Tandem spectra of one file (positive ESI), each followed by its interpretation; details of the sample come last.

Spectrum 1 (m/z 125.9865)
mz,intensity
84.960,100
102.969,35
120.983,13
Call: Reads as calcium adduct ion (CaC3H4NO2+). RT 362 s.

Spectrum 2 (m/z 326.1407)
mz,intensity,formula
199.072,6,
229.049,5,C13H9O4+ (loss of C6H11N)
229.089,6,
239.068,8,C15H11O3+ (loss of C4H9NO)
242.093,5,
254.097,6,C19H12N+ (loss of H8O4)
255.053,18,
259.097,10,C15H15O4+ (loss of C4H5N)
260.099,4,
270.075,100,C15H12NO4+ (loss of C4H8)
271.084,18,
281.077,8,
285.117,10,
286.101,4,
290.089,5,
301.095,5,
306.908,4,
326.139,33,precursor
Call: Best ion formula, uncertain: C19H20NO4+. This scan alone may not settle the call. RT 370 s.
Structure candidates for C19H19NO4 [M+H]+, most likely first: Junosine, CC(C)=CCc1c(O)cc2c(c1O)c(=O)c1cccc(O)c1n2C (10%) | Glycocitrine-I, CC(C)=CCc1c(O)cc(O)c2c(=O)c3cccc(O)c3n(C)c12 (6%) | Buxifoliadine C, COc1cc2[nH]c3c(O)cccc3c(=O)c2c(O)c1CC=C(C)C (6%) | other (78%)

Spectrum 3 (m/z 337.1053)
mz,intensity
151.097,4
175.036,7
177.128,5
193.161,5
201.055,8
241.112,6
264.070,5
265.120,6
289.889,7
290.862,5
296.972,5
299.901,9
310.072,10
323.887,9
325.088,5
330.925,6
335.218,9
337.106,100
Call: The ion is C18H18NaO5+. This ion alone may not settle the call. RT 362 s.

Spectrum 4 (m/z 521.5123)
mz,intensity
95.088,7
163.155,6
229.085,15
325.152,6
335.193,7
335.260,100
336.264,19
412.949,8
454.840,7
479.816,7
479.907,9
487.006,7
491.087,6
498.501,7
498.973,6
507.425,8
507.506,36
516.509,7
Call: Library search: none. No formula scored well. Fragments with one fitting formula: 163.155 C6H19N4O+. RT 371 s.

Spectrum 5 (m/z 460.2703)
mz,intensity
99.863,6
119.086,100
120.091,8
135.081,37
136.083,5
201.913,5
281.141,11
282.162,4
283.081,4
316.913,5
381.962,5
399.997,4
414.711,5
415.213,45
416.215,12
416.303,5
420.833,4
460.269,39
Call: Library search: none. Formula candidates: C26H38NO6+ (score 0.28, explains 50%). Precursor loses C2H7N to 415.213. Fragments with one fitting formula: 119.086 C9H11+. RT 364 s.

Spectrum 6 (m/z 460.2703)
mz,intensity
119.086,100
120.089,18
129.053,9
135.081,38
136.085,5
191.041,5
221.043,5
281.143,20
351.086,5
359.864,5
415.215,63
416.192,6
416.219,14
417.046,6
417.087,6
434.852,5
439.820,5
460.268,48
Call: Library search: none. No formula scored well. Precursor loses C2H7N to 415.215. Fragments with one fitting formula: 119.086 C9H11+. RT 363 s.

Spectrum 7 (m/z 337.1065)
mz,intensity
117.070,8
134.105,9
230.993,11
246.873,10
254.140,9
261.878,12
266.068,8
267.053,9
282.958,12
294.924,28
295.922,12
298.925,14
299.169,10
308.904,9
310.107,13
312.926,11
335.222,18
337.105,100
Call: Best ion formula, uncertain: C18H18NaO5+. This ion alone may not settle the call. Some main peaks are unassigned, so the spectrum may be mixed. RT 366 s.

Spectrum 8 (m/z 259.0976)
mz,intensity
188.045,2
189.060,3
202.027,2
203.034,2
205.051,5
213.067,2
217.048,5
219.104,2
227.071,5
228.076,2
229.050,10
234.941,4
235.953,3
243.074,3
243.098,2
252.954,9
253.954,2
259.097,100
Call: Best ion formula, uncertain: C15H15O4+. RT 363 s.

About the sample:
Organism: Citrus sinensis
Mass spectrometer: maXis 4G
Preparation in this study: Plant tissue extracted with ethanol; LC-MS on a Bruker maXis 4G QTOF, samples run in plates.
Sample metadata: genotype: rootstock: Swingle; hlb disease rating: 3; material: Budwood; strain: Hamlin
Title: UCR citrus Valencia Citron 2D leaf mapping
Keywords: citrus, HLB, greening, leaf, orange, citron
